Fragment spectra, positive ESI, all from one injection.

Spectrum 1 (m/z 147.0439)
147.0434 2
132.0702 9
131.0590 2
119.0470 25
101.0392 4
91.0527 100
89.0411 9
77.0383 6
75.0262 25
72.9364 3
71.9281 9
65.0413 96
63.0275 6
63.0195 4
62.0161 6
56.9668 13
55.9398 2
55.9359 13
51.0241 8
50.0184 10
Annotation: Small ions: 77.0383 C6H5+, 51.0241 C4H3+. Retention time: 6.5 min.

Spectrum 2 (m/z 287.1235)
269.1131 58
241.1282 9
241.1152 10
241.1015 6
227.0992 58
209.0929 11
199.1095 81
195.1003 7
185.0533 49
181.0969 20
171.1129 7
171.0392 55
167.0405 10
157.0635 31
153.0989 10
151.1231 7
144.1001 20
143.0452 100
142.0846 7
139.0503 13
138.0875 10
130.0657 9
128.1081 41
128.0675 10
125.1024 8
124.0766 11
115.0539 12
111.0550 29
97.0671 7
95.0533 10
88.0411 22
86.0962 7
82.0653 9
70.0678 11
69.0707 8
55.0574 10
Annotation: Mass differences fit H2O to 269.1131. Small ions: 171.0392 C6H7N2O4+, 151.1231 C9H15N2+, 143.0452 C5H7N2O3+, 130.0657 C9H8N+, 128.1081 C7H14NO+, 124.0766 C7H10NO+, 115.0539 C9H7+, 111.0550 C5H7N2O+, 86.0962 C5H12N+, 82.0653 C5H8N+, 69.0707 C5H9+. Retention time: 6.5 min.

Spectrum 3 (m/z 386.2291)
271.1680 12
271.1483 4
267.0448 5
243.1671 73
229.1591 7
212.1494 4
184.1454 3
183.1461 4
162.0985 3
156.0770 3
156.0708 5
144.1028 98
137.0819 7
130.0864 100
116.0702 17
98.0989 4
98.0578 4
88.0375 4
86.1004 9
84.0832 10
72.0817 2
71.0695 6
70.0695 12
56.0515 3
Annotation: Small ions: 144.1028 C7H14NO2+, 116.0702 C5H10NO2+. Retention time: 6.5 min.

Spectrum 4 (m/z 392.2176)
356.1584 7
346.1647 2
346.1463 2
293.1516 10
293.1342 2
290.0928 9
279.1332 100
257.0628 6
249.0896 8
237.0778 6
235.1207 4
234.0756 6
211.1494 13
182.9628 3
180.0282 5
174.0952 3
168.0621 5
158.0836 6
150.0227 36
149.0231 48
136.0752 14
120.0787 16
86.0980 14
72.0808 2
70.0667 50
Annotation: [M+H]+ of C20H29N3O5; a weak lead is Ile-Pro-Tyr, CCC(C)C(N)C(=O)N1CCCC1C(=O)NC(Cc1ccc(O)cc1)C(=O)O or something close to it. Confidence 0.52. Retention time: 6.5 min.
Structure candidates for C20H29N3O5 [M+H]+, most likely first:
Ile-Pro-Tyr, CCC(C)C(N)C(=O)N1CCCC1C(=O)NC(Cc1ccc(O)cc1)C(=O)O 16%
Leu-Pro-Tyr, CC(C)CC(N)C(=O)N1CCCC1C(=O)NC(Cc1ccc(O)cc1)C(=O)O 6%
none of these 78%
Peak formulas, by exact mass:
293.1516 C15H21N2O4+ (C5H9NO lost)
279.1332 C14H19N2O4+
237.0778 C12H13O5+
234.0756 C12H12NO4+
211.1494 C16H19+
180.0282 C8H6NO4+
168.0621 C3H10N3O5+
149.0231 C8H5O3+
136.0752 C8H10NO+

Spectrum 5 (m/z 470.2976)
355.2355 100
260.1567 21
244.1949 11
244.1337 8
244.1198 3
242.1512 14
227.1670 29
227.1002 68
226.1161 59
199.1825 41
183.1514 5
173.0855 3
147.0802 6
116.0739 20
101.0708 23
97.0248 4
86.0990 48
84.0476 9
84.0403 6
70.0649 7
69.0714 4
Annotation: Ion C22H40N5O6+, likely [M+H]+ of C22H39N5O6; structure open. Confidence 0.87. Retention time: 6.5 min.
Peak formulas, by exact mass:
355.2355 C17H31N4O4+
244.1949 C16H24N2+•
244.1337 C15H18NO2+
242.1512 C11H20N3O3+
227.1670 C16H21N+•
227.1002 C5H15N4O6+
147.0802 C10H11O+
101.0708 C4H9N2O+
70.0649 C4H8N+

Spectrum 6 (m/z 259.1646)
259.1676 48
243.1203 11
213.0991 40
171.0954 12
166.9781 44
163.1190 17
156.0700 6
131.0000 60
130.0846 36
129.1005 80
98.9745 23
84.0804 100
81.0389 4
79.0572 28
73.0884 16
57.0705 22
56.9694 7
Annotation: Tentative composition C12H23N2O4+. The call may need more than this one scan. Retention time: 6.5 min.

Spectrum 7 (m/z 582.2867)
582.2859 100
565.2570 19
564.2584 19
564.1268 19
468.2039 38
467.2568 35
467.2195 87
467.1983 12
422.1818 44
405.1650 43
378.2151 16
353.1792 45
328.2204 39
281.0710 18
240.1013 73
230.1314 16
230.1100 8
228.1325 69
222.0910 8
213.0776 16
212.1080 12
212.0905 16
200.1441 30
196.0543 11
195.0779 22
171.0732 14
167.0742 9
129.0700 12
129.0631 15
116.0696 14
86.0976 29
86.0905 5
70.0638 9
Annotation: Small ions: 129.0700 C10H9+, 86.0976 C5H12N+. Retention time: 6.5 min.

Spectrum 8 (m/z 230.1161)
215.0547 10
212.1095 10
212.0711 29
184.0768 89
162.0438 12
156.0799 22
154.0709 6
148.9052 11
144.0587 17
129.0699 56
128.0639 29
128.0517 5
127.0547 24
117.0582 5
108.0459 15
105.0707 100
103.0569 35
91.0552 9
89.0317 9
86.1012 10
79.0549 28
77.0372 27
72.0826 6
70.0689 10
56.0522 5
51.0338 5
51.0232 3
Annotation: Tentative formulas, best first: C14H16NO2+ 0.77. Top candidate: [M+H]+ of C14H15NO2. If C14H16NO2+: fragments: 184.0768 C12H10NO+, 156.0799 C11H10N+, 129.0699 C10H9+, 127.0547 C10H7+, 105.0707 C8H9+, 91.0552 C7H7+, 79.0549 C6H7+. Retention time: 6.5 min.

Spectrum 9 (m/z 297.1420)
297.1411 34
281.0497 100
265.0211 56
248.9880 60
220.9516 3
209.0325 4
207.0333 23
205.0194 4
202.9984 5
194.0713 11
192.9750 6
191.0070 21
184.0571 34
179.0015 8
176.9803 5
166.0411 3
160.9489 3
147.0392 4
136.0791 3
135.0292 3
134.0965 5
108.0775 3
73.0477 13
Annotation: Ion formula C12H22N2NaO5+; adduct and structure open. This ion alone may not settle the call. Much of the strong signal is not assigned to this ion. Retention time: 6.5 min.

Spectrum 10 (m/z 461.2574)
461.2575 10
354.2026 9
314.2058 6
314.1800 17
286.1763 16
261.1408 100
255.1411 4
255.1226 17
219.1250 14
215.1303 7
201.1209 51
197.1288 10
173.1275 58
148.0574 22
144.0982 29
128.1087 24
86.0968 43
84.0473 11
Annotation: Ion C20H37N4O8+, likely [M+H]+ of C20H36N4O8; structure open. Retention time: 6.5 min.

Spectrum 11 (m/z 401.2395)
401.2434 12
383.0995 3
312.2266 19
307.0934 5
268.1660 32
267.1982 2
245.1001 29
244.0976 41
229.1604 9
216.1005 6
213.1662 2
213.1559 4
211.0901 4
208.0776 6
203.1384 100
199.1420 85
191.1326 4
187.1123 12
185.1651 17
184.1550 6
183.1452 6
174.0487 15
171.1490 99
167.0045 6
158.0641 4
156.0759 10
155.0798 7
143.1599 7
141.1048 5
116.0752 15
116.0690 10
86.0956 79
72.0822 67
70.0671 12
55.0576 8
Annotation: Tentative composition C18H33N4O6+. The call may need more than this one scan. Confidence 0.60. Retention time: 6.5 min.
Peak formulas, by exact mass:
401.2434 C18H33N4O6+ precursor
312.2266 C16H30N3O3+ (C2H3NO3 lost)
268.1660 C13H22N3O3+
245.1001 C9H15N3O5+•
229.1604 C16H21O+
203.1384 C9H19N2O3+
187.1123 C13H15O+
185.1651 C10H21N2O+
171.1490 C9H19N2O+
156.0759 C6H10N3O2+
86.0956 C5H12N+

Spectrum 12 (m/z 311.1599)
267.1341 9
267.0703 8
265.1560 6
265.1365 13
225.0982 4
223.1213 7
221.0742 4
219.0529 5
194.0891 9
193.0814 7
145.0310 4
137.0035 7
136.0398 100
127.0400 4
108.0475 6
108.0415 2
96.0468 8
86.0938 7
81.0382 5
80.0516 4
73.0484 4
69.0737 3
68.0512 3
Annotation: Tentative composition C15H23N2O5+. Confidence 0.59. Retention time: 6.6 min.
Peak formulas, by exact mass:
267.1341 C13H19N2O4+ (C2H4O lost)
265.1560 C14H21N2O3+ (CH2O2 lost)
193.0814 C6H13N2O5+
136.0398 C7H6NO2+

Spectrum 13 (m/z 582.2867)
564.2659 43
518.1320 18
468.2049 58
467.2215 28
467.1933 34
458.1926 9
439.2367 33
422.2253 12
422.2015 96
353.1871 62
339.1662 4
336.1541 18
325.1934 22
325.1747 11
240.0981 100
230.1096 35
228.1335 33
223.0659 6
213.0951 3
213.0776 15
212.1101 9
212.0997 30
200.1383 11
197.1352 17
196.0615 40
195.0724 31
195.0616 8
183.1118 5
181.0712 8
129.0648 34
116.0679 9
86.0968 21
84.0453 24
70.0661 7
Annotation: Small ions: 86.0968 C5H12N+, 84.0453 C4H6NO+, 70.0661 C4H8N+. Retention time: 6.6 min.

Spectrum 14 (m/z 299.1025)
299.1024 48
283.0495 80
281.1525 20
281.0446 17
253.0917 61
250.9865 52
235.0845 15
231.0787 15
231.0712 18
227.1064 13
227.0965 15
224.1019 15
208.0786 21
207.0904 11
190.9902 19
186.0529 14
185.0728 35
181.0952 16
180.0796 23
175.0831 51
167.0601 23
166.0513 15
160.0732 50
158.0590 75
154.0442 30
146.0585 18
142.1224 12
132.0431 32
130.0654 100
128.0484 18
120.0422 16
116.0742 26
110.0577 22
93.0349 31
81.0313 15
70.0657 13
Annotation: Mass differences fit C5H8O4 to 167.0601. Small ions: 130.0654 C9H8N+, 70.0657 C4H8N+. Retention time: 6.6 min.

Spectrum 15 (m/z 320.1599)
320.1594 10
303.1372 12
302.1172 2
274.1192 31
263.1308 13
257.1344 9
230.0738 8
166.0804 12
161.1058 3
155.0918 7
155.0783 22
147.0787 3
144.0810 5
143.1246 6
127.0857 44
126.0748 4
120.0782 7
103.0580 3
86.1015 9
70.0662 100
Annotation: Mass differences fit C2H6O to 274.1192. Small ions: 70.0662 C4H8N+. Retention time: 6.6 min.

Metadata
Source given for the study: vinegar
Mass spectrometer: Agilent 5977B,  TripleTOF5600
Material: commercial vinegar
Study: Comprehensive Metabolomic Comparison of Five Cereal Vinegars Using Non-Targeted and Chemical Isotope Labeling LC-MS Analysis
